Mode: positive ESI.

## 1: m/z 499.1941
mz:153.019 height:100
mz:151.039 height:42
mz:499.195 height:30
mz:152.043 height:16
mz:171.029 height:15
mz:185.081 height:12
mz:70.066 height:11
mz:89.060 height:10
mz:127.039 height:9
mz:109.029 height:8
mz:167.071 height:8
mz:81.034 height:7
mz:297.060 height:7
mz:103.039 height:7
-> By mass alone: 171.029 C7H7O5+, 167.071 C9H11O3+, 127.039 C6H7O3+, 109.029 C6H5O2+, 103.039 C4H7O3+, 89.060 C4H9O2+, 81.034 C5H5O+, 70.066 C4H8N+. RT = 2.8 min

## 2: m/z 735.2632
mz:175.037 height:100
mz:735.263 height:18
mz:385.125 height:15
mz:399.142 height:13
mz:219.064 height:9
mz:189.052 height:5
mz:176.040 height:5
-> Tentative composition C37H44NaO14+. Estimated probability 0.66. RT = 2.9 min.
Ranked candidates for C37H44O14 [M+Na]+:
COc1cc(C(O)C(CO)Oc2ccc(C(O)C(CO)Oc3ccc(C(O)C(CO)c4ccc(O)c(OC)c4)cc3OC)cc2OC)ccc1O (13%)
other (87%)
Peaks:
175.037 C8H8NaO3+
189.052 C9H10NaO3+
219.064 C10H12NaO4+
385.125 C19H22NaO7+
399.142 C20H24NaO7+
735.263 C37H44NaO14+ precursor

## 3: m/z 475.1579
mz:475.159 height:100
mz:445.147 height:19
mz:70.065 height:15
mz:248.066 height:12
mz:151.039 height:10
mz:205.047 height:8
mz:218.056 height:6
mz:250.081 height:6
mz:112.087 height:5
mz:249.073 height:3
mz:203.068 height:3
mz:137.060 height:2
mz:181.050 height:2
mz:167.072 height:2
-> By mass alone: 112.087 C5H10N3+, 70.065 C4H8N+. Possible markers: 70.065 (proline immonium). RT = 2.9 min

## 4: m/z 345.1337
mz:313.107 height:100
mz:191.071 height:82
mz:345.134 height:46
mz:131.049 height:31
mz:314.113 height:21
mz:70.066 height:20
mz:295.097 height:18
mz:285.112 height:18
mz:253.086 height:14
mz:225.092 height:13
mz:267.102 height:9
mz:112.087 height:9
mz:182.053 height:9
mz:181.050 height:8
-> Mass differences fit CH4O to 313.107, C2H4O2 to 285.112. By mass alone: 112.087 C5H10N3+, 70.066 C4H8N+. Possible markers: 70.066 (proline immonium). RT = 2.9 min

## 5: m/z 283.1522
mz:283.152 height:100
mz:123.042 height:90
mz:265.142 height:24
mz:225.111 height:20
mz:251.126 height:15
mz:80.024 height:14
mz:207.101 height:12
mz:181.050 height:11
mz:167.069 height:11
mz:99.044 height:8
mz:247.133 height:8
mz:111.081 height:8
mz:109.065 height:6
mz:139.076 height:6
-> Mass differences fit H2O to 265.142, CH4O to 251.126. By mass alone: 111.081 C7H11O+, 99.044 C5H7O2+. RT = 2.9 min

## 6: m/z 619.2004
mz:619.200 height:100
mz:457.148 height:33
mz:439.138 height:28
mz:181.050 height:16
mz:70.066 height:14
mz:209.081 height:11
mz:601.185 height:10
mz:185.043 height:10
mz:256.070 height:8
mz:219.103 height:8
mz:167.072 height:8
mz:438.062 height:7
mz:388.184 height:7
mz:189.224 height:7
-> Mass differences fit C6H10O5 to 457.148, C6H12O6 to 439.138. By mass alone: 70.066 C4H8N+. Possible markers: 70.066 (proline immonium). RT = 2.8 min

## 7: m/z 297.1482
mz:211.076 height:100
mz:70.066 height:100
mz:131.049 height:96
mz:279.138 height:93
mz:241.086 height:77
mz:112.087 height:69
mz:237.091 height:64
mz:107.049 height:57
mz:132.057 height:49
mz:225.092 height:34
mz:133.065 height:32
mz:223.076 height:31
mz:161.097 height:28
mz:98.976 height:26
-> Mass differences fit H2O to 279.138, C4H8 to 241.086. By mass alone: 112.087 C5H10N3+, 107.049 C7H7O+, 70.066 C4H8N+. Possible markers: 70.066 (proline immonium). RT = 2.8 min

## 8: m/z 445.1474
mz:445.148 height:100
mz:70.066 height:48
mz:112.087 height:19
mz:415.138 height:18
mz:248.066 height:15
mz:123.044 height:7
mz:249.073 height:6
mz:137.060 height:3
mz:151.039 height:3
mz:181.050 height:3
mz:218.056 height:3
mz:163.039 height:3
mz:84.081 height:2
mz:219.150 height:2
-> Mass differences fit CH2O to 415.138. By mass alone: 123.044 C7H7O2+, 112.087 C5H10N3+, 70.066 C4H8N+. Possible markers: 70.066 (proline immonium). RT = 2.9 min

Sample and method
MS platform: Q Exactive
Sample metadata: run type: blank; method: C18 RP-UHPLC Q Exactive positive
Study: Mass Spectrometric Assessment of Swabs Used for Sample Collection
Keywords: Swab, metabolomics, GNPS, feces
